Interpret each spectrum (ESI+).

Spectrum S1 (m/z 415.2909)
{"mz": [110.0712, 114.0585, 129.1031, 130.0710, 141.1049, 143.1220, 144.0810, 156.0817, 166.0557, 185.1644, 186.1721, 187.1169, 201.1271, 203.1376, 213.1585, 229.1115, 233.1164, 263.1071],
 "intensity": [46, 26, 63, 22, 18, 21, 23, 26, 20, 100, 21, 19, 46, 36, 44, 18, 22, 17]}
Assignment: Small ions: 156.0817 C11H10N+, 144.0810 C10H10N+. RT = 3.0 min

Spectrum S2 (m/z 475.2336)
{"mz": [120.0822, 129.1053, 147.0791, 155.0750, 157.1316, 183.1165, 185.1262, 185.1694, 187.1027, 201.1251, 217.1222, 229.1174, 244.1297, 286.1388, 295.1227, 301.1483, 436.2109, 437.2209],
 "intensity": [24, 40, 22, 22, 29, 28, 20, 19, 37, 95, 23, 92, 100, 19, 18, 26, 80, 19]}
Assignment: Small ions: 120.0822 C8H10N+. Often a marker: 120.0822 (phenylalanine immonium); isomers are possible. RT = 3.1 min

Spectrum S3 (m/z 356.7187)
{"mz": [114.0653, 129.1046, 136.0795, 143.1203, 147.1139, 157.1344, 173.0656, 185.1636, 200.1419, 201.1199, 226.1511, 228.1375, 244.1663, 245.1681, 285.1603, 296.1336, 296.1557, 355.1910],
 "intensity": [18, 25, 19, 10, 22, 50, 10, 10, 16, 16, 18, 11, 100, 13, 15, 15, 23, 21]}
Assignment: Small ions: 114.0653 C4H8N3O+. RT = 3.1 min

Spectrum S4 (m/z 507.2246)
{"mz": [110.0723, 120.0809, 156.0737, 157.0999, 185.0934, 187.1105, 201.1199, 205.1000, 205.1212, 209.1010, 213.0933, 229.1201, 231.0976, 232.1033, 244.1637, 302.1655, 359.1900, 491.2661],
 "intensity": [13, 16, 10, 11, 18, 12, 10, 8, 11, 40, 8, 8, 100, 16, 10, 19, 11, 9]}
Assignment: Small ions: 120.0809 C8H10N+. Often a marker: 120.0809 (phenylalanine immonium); isomers are possible. RT = 3.1 min

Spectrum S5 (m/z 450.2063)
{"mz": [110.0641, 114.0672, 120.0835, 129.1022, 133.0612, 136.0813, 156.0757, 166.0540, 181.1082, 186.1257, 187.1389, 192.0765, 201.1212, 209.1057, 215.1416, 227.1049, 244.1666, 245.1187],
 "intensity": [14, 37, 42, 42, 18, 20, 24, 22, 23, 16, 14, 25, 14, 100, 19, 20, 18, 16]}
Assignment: Unassigned. RT = 3.2 min

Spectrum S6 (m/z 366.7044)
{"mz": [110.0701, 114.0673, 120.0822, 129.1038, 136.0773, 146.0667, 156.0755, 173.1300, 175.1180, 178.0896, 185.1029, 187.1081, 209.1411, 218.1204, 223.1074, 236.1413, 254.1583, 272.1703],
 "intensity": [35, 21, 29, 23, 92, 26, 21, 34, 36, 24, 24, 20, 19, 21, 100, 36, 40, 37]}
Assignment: Small ions: 136.0773 C8H10NO+, 129.1038 C6H13N2O+, 120.0822 C8H10N+. Often a marker: 136.0773 (tyrosine immonium), 120.0822 (phenylalanine immonium); isomers are possible. RT = 3.3 min

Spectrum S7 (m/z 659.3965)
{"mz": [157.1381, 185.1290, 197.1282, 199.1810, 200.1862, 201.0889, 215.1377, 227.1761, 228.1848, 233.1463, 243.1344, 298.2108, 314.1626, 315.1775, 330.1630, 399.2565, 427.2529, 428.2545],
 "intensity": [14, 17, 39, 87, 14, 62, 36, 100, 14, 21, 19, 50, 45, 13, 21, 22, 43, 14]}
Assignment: Not annotated. RT = 3.3 min

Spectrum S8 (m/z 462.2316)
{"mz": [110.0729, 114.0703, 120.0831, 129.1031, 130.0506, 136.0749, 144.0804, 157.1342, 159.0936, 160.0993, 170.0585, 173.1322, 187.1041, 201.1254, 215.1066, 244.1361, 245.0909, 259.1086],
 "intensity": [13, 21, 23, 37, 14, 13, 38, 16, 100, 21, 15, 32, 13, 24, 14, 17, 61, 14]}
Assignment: Small ions: 130.0506 C5H8NO3+. RT = 3.4 min

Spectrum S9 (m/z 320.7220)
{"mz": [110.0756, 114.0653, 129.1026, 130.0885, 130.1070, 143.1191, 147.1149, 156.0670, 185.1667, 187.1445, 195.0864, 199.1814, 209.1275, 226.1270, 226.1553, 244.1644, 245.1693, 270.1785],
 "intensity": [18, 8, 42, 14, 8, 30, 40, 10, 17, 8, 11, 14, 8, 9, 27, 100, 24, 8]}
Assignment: Small ions: 114.0653 C4H8N3O+. RT = 3.4 min

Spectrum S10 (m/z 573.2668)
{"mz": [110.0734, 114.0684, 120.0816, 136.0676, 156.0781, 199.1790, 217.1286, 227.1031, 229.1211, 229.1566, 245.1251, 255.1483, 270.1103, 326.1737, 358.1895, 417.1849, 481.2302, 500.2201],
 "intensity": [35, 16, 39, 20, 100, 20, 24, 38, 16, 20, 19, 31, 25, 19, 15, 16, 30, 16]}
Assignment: Small ions: 120.0816 C8H10N+. Often a marker: 120.0816 (phenylalanine immonium); isomers are possible. RT = 3.5 min

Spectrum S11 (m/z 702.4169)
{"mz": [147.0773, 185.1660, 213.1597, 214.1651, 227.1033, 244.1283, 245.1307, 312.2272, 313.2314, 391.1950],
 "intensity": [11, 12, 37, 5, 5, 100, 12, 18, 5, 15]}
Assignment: Unassigned. RT = 3.5 min

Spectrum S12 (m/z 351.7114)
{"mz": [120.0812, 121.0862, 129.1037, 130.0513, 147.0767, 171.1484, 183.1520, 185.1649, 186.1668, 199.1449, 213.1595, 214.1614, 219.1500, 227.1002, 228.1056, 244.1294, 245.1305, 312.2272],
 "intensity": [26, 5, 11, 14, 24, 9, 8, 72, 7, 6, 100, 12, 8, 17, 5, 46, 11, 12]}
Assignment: Small ions: 129.1037 C6H13N2O+, 120.0812 C8H10N+. Often a marker: 120.0812 (phenylalanine immonium); isomers are possible. RT = 3.5 min

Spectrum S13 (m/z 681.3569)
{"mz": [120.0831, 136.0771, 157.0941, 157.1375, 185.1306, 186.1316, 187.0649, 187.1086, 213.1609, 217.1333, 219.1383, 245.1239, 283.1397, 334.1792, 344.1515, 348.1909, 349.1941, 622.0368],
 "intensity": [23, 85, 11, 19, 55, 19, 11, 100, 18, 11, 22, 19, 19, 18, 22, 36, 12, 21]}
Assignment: Small ions: 136.0771 C8H10NO+. Often a marker: 136.0771 (tyrosine immonium); isomers are possible. RT = 3.7 min

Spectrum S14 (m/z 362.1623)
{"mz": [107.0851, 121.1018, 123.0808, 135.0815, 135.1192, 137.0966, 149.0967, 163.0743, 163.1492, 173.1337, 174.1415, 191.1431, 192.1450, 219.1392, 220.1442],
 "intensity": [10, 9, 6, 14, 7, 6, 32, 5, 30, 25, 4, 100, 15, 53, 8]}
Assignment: Ion formula probably C16H28NO6S+. RT = 3.8 min.
Peak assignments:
- 107.0851 = C8H11+
- 121.1018 = C9H13+
- 123.0808 = C8H11O+
- 135.0815 = C9H11O+
- 137.0966 = C9H13O+
- 149.0967 = C10H13O+
- 163.1492 = C12H19+
- 173.1337 = C13H17+
- 191.1431 = C13H19O+
- 219.1392 = C14H19O2+

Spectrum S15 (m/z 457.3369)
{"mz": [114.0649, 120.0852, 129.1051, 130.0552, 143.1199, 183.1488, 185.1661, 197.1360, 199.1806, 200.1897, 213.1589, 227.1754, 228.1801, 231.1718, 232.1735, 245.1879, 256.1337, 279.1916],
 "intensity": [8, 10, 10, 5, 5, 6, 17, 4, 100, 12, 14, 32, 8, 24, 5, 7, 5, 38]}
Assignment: Ion formula probably C23H45N4O5+. RT = 3.8 min.
Peak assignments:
- 183.1488 = C10H19N2O+
- 185.1661 = C10H21N2O+
- 199.1806 = C11H23N2O+
- 213.1589 = C11H21N2O2+
- 227.1754 = C12H23N2O2+
- 231.1718 = C11H23N2O3+
- 245.1879 = C12H25N2O3+
- 279.1916 = C12H27N2O5+

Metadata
Source given for the study: animalia
MS platform: maXis
Preparation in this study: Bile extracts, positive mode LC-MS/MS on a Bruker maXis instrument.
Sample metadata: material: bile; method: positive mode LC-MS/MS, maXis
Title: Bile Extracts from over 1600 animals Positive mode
